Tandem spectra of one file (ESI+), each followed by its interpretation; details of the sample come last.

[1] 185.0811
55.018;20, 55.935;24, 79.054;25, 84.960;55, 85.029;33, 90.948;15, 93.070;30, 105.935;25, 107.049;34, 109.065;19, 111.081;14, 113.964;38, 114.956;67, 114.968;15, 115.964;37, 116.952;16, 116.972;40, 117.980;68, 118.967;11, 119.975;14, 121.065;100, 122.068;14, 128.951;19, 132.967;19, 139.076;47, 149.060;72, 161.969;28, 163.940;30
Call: Ion formula C9H13O4+; adduct and structure open. Some main peaks are unassigned, so the spectrum may be mixed. Elutes at 37 s.

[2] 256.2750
58.066;83 = C3H8N+, 59.050;6, 78.951;5, 84.081;10 = C5H10N+, 84.960;5, 89.060;13, 98.097;6 = C6H12N+, 105.034;20, 107.986;4, 112.051;5, 133.086;12, 140.144;100 = C9H18N+, 141.147;11, 143.154;11 = C8H19N2+, 149.060;68, 150.064;7, 163.076;9, 176.933;6, 184.134;5, 194.944;7, 201.090;5, 232.923;10, 234.921;6, 238.846;5, 239.149;5, 256.275;71 = precursor
Call: Best ion formula, uncertain: C15H34N3+. Confidence 0.65. Elutes at 39 s.

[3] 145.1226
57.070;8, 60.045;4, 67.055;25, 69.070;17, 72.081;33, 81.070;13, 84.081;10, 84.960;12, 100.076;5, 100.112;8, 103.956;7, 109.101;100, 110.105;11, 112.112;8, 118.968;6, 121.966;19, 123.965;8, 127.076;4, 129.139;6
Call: Neutral losses: 2 H2O to 109.101. Fragments with one fitting formula: 100.112 C6H14N+, 84.081 C5H10N+, 72.081 C4H10N+, 69.070 C5H9+. Elutes at 41 s.

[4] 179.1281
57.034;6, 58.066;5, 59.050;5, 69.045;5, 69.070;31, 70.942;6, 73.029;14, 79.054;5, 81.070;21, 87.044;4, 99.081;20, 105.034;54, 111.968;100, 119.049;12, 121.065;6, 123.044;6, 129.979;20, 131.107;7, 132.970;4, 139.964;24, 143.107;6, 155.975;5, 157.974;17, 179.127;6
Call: Best ion formula, uncertain: C8H19O4+. Some main peaks are unassigned, so the spectrum may be mixed. Elutes at 46 s.

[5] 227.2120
55.935;6, 58.066;66 = C3H8N+, 59.003;5, 59.069;5, 78.933;6, 81.070;9 = C6H9+, 84.081;32 = C5H10N+, 90.977;46, 98.097;7 = C6H12N+, 105.034;15, 123.117;31 = C9H15+, 128.951;10, 140.144;28 = C9H18N+ (C4H9NO lost), 149.060;50, 154.123;42 = C9H16NO+ (C4H11N lost), 158.121;6, 163.940;20, 165.956;7, 181.951;8, 186.956;9, 187.006;7, 210.186;19 = C13H24NO+ (NH3 lost), 227.212;100 = precursor
Call: Likely formula C13H26N2O ([M+H]+, ion C13H27N2O+). Confidence 0.81. Elutes at 49 s.
Ranked candidates for C13H26N2O [M+H]+: N-(2,2,6,6-tetramethylpiperidin-4-yl)butanamide, CCCC(=O)NC1CC(C)(C)NC(C)(C)C1 32%; 2-methyl-N-(2,2,6,6-tetramethylpiperidin-4-yl)propanamide, CC(C)C(=O)NC1CC(C)(C)NC(C)(C)C1 6%; other 62%

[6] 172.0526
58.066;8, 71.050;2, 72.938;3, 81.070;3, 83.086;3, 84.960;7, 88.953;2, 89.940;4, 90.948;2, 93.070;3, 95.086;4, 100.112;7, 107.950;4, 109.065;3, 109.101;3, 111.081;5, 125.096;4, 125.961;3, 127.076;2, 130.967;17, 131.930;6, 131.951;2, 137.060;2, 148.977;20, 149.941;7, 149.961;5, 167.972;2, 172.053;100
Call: Fragments with one fitting formula: 111.081 C7H11O+, 109.065 C7H9O+, 95.086 C7H11+, 93.070 C7H9+, 83.086 C6H11+, 81.070 C6H9+, 71.050 C4H7O+, 58.066 C3H8N+. Elutes at 56 s.

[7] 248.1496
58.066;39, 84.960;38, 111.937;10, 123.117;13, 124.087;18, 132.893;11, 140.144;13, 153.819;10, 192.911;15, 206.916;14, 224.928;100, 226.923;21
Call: Best ion formula, uncertain: C11H22NO5+. This scan alone may not settle the call. Some main peaks are unassigned, so the spectrum may be mixed. Elutes at 59 s.

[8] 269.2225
58.066;53 = C3H8N+, 140.144;81 = C9H18N+, 141.147;9, 149.060;4, 156.102;11 = C8H14NO2+, 269.223;100 = precursor
Call: Likely formula C15H28N2O2 ([M+H]+, ion C15H29N2O2+). Confidence 0.86. Elutes at 65 s.
Ranked candidates for C15H28N2O2 [M+H]+: CC1(C)CC(NC2(C(=O)O)CCCC2)CC(C)(C)N1 (in silico) 6%; CCOC(=O)C=C(C)NC1CC(C)(C)NC(C)(C)C1 4%; other 90%

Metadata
Species: Mus musculus
Instrument: Q Exactive
Material: serum
Method: C18 positive mode DDA Q Exactive
Project: Maternal Infant Mouse Antibiotics
